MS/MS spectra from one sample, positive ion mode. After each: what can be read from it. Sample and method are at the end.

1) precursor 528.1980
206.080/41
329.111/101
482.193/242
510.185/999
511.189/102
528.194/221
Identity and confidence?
Best ion formula, uncertain: C26H30N3O9+.
Fragment ions: m/z 528.194 C26H30N3O9+ (precursor); m/z 510.185 C26H28N3O8+; m/z 482.193 C25H28N3O7+; m/z 329.111 C14H19NO8+•; m/z 206.080 C11H12NO3+

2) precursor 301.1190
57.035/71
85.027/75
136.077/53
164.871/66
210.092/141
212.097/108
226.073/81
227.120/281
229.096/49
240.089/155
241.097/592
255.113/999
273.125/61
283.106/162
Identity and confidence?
Likely formula C16H16N2O4 ([M+H]+, ion C16H17N2O4+).
Ranked candidates for C16H16N2O4 [M+H]+: 5% C=CC1=C(C)C(=CC2=C(C)C(=CCC(=O)O)C(=O)N2)NC1=O (in silico); 5% C=CC1=C(C)C(=O)NC1=CC1=C(C)C(=CCC(=O)O)C(=O)N1 (in silico); 90% something else
Fragment ions: m/z 255.113 C15H15N2O2+; m/z 241.097 C14H13N2O2+; m/z 240.089 C14H12N2O2+•; m/z 210.092 C14H12NO+

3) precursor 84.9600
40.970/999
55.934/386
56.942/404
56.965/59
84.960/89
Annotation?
Likely inorganic or metal-containing ion.

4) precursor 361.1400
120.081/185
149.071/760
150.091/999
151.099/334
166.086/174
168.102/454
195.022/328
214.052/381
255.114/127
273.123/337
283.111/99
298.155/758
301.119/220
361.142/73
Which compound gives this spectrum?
By mass alone: 150.091 C9H12NO+, 120.081 C8H10N+. Often a marker: 120.081 (phenylalanine immonium); isomers are possible. No formula scored well. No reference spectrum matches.

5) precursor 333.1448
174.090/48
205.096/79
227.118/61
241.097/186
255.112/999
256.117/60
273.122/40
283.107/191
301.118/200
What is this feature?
Likely formula C17H20N2O5 ([M+H]+, ion C17H21N2O5+).
Fragment ions: m/z 301.118 C16H17N2O4+; m/z 283.107 C16H15N2O3+; m/z 273.122 C15H17N2O3+; m/z 255.112 C15H15N2O2+; m/z 241.097 C14H13N2O2+; m/z 227.118 C14H15N2O+; m/z 174.090 C11H12NO+

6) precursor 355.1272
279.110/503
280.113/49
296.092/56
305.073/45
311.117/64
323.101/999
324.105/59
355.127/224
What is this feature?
Likely formula C17H20N2O5 ([M+Na]+, ion C17H20N2NaO5+). This ion alone may not settle the call.
Fragment ions: m/z 355.127 C17H20N2NaO5+ (precursor); m/z 323.101 C16H16N2NaO4+; m/z 296.092 C17H14NO4+; m/z 279.110 C15H16N2NaO2+

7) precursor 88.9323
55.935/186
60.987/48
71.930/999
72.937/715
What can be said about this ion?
Likely inorganic or metal-containing ion.

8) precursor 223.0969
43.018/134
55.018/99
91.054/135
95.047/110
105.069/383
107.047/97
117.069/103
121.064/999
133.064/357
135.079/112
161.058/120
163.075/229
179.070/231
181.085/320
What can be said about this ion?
Likely formula C12H14O4 ([M+H]+, ion C12H15O4+).
Fragment ions: m/z 179.070 C10H11O3+; m/z 163.075 C10H11O2+; m/z 133.064 C9H9O+; m/z 121.064 C8H9O+; m/z 117.069 C9H9+; m/z 105.069 C8H9+; m/z 91.054 C7H7+; m/z 55.018 C3H3O+; m/z 43.018 C2H3O+

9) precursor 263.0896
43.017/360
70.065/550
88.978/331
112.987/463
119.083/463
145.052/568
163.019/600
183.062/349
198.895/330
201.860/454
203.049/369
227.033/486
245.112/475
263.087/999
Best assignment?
By mass alone: 70.065 C4H8N+, 43.017 C2H3O+. Often a marker: 70.065 (proline immonium); isomers are possible. No formula scored well. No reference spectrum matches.

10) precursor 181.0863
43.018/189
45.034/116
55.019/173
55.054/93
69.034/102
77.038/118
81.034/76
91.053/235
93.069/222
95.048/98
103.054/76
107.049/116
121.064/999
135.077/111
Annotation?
Likely formula C10H12O3 ([M+H]+, ion C10H13O3+).
Fragment ions: m/z 121.064 C8H9O+; m/z 107.049 C7H7O+; m/z 103.054 C8H7+; m/z 93.069 C7H9+; m/z 81.034 C5H5O+; m/z 77.038 C6H5+; m/z 69.034 C4H5O+; m/z 55.054 C4H7+; m/z 45.034 C2H5O+; m/z 43.018 C2H3O+

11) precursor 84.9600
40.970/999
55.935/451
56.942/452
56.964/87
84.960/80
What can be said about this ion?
Likely inorganic or metal-containing ion.

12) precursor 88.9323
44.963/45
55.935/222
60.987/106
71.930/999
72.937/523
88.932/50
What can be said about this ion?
Likely inorganic or metal-containing ion.

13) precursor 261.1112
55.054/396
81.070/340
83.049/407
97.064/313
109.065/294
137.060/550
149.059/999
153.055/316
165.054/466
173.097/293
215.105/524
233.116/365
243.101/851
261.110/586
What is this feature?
Best ion formula, uncertain: C15H17O4+.
Fragment ions: m/z 261.110 C15H17O4+ (precursor); m/z 243.101 C15H15O3+; m/z 173.097 C12H13O+; m/z 165.054 C9H9O3+; m/z 153.055 C8H9O3+; m/z 149.059 C9H9O2+; m/z 137.060 C8H9O2+; m/z 109.065 C7H9O+; m/z 97.064 C6H9O+; m/z 83.049 C5H7O+; m/z 81.070 C6H9+; m/z 55.054 C4H7+

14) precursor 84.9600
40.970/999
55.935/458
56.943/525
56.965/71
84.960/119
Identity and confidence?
Likely inorganic or metal-containing ion.

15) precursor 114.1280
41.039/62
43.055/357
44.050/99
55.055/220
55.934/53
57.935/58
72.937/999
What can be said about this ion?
The ion is C7H16N+. Some main peaks are unassigned, so the spectrum may be mixed.

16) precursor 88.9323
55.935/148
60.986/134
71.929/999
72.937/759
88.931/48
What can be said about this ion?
Likely inorganic or metal-containing ion.

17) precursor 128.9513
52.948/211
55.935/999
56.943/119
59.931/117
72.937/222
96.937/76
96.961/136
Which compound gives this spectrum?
Likely inorganic or metal-containing ion.

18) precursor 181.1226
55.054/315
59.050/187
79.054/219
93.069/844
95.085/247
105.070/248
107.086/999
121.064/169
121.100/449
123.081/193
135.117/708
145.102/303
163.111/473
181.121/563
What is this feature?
[M+H]+ of C11H16O2, probably Dihydroactinidiolide, CC1(C)CCCC2(C)OC(=O)C=C12. Class: Benzofurans.
Ranked candidates for C11H16O2 [M+H]+: 80% Dihydroactinidiolide, CC1(C)CCCC2(C)OC(=O)C=C12; 20% something else
Fragment ions: m/z 181.121 C11H17O2+ (precursor); m/z 163.111 C11H15O+; m/z 145.102 C11H13+; m/z 135.117 C10H15+; m/z 123.081 C8H11O+; m/z 121.100 C9H13+; m/z 107.086 C8H11+; m/z 105.070 C8H9+; m/z 95.085 C7H11+; m/z 93.069 C7H9+; m/z 79.054 C6H7+; m/z 59.050 C3H7O+; m/z 55.054 C4H7+

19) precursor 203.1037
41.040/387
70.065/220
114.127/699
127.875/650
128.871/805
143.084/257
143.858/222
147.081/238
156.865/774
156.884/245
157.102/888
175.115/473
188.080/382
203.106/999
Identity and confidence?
By mass alone: 70.065 C4H8N+. Often a marker: 70.065 (proline immonium); isomers are possible. No formula scored well. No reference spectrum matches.

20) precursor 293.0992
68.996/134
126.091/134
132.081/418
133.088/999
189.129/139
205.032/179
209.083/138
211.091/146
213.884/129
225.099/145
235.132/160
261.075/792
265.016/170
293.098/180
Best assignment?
By mass alone: 132.081 C9H10N+. No formula scored well. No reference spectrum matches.

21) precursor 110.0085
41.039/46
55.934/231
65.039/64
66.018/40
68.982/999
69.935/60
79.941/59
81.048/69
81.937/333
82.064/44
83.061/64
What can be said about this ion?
Likely inorganic or metal-containing ion.

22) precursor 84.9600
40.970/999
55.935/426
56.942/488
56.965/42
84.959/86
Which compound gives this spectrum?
Likely inorganic or metal-containing ion.

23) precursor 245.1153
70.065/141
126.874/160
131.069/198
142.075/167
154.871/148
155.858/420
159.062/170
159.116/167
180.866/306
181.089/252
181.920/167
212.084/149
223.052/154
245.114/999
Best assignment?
By mass alone: 70.065 C4H8N+. Often a marker: 70.065 (proline immonium); isomers are possible. No formula scored well. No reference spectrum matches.

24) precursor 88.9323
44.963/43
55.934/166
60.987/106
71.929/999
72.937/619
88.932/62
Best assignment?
Likely inorganic or metal-containing ion.

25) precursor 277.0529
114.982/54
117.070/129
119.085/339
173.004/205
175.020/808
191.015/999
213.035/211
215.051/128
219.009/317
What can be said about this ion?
Precursor loses CH2O2 + H2O to 213.035. By mass alone: 119.085 C9H11+, 117.070 C9H9+. No formula scored well. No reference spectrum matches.

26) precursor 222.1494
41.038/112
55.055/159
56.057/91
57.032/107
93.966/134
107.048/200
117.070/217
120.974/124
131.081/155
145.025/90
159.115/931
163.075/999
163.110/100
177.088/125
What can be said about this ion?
Best ion formula, uncertain: C13H20NO2+. This spectrum alone may not be enough to confirm it.

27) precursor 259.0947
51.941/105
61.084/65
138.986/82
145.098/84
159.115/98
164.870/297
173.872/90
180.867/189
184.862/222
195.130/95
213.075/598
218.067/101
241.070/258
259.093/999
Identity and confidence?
Best ion formula, uncertain: C13H16NaO4+. This ion alone may not settle the call. Some main peaks are unassigned, so the spectrum may be mixed.

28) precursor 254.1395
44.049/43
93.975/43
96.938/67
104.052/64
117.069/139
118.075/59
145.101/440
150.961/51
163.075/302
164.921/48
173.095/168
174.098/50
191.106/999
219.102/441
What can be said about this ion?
Precursor loses H2O + NH3 to 219.102, C3H9NO2 to 163.075. Candidate ion formulas, none certain: C13H20NO4+, score 0.54. Under C13H20NO4+: fragment formulas: 219.102 C13H15O3+, 191.106 C12H15O2+, 173.095 C12H13O+, 163.075 C10H11O2+, 145.101 C11H13+, 44.049 C2H6N+. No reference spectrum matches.

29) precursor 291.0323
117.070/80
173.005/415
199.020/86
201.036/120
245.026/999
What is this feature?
Precursor loses CH2O2 to 245.026. Candidate ion formulas, none certain: C14H11O5S+, score 0.73. Top candidate: [M+H]+ of C14H10O5S. Under C14H11O5S+: fragments: 245.026 C13H9O3S+, 201.036 C12H9OS+, 199.020 C12H7OS+. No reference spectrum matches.

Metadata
Species: Homo sapiens
Mass spectrometer: 6545 Q-TOF LC/MS
Dose: 40 uL injection
Dataset: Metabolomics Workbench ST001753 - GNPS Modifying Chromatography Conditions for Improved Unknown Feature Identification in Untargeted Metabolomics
